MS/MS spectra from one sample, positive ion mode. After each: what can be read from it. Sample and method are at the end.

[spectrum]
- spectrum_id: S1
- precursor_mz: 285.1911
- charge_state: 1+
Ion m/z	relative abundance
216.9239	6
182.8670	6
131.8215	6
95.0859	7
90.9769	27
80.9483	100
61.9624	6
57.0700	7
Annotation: Low-mass fragments fit 57.0700 C4H9+. No confident formula. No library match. The spectrum may be mixed. RT = 36 s Energy setting: 35.

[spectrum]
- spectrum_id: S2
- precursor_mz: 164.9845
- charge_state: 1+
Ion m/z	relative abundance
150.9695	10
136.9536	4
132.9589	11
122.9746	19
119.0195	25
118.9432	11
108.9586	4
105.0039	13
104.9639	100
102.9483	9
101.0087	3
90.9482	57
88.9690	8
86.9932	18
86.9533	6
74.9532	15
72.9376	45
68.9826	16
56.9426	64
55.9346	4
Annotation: Likely inorganic or metal-containing ion. RT = 300 s Energy setting: 35.

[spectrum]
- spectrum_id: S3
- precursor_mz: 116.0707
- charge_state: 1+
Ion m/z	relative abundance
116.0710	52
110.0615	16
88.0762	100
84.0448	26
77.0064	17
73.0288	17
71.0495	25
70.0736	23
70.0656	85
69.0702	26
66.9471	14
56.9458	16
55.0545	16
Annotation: Ion C5H10NO2+, likely [M+H]+ of C5H9NO2; structure open. RT = 259 s Energy setting: 35.
Assigned peaks: 116.0710 = precursor | 88.0762 = C4H10NO+ (CO lost) | 84.0448 = C4H6NO+ (CH4O lost) | 73.0288 = C3H5O2+ (C2H5N lost) | 71.0495 = C4H7O+ (CH3NO lost) | 70.0656 = C4H8N+ (CH2O2 lost) | 55.0545 = C4H7+ (CH3NO2 lost)

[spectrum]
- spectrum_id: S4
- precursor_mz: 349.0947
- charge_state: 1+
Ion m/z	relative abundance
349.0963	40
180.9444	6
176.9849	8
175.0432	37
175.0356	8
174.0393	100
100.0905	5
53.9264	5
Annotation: Ranked ion formulas (unconfirmed): C13H18N4NaO4S+ 0.11. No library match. RT = 307 s Energy setting: 35.

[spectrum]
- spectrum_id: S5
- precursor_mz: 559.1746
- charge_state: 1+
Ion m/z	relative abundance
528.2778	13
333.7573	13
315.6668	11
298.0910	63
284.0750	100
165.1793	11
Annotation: Ranked ion formulas (unconfirmed): C27H31N2O9S+ 0.19. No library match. RT = 266 s Energy setting: 35.

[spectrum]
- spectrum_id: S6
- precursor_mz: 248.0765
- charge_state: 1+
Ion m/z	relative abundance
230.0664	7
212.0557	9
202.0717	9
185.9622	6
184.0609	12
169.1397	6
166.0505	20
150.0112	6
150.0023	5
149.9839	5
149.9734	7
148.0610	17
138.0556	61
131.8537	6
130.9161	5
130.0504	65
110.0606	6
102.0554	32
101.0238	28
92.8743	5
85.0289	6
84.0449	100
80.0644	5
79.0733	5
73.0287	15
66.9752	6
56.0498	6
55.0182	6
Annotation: Tentatively N(2)-Succinylglutamate, O=C(O)CCC(=O)NC(CCC(=O)O)C(=O)O (C9H13NO7, [M+H]+). Class: Carboxylic acids and derivatives. RT = 188 s Energy setting: 35.
Assigned peaks: 230.0664 = C9H12NO6+ (H2O lost) | 212.0557 = C9H10NO5+ (2 H2O lost) | 202.0717 = C8H12NO5+ (CH2O2 lost) | 184.0609 = C8H10NO4+ (CH2O2 + H2O lost) | 166.0505 = C8H8NO3+ (CH6O4 lost) | 148.0610 = C5H10NO4+ (C4H4O3 lost) | 138.0556 = C7H8NO2+ (C2H6O5 lost) | 130.0504 = C5H8NO3+ (C4H6O4 lost) | 110.0606 = C6H8NO+ (C3H6O6 lost) | 102.0554 = C4H8NO2+ (C5H6O5 lost) | 101.0238 = C4H5O3+ (C5H9NO4 lost) | 85.0289 = C4H5O2+ (C5H9NO5 lost) | 84.0449 = C4H6NO+ (C5H8O6 lost) | 73.0287 = C3H5O2+ (C6H9NO5 lost) | 56.0498 = C3H6N+ (C6H8O7 lost) | 55.0182 = C3H3O+ (C6H11NO6 lost)
Ranked candidates for C9H13NO7 [M+H]+: N(2)-Succinylglutamate, O=C(O)CCC(=O)NC(CCC(=O)O)C(=O)O, p=0.63 | other, p=0.37

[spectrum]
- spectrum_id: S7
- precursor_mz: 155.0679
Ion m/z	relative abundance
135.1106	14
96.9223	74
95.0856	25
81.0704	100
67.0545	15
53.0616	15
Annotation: No confident formula. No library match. RT = 38 s Energy setting: 35.

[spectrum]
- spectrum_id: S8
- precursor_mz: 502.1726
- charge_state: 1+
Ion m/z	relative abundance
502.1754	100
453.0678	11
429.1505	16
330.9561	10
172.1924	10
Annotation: Ion formula probably C19H30N2NaO12+. What was isolated is the M+1 isotope of that ion. RT = 275 s Energy setting: 35.

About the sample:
Source: Vibrio cholerae
Acquired on: Thermo Fusion Orbitrap
Genotype: wild type
Material: bacterial cells
Method: rp pos
Strain: N16961 background
Sample: sample source: Bacterial origin
Project: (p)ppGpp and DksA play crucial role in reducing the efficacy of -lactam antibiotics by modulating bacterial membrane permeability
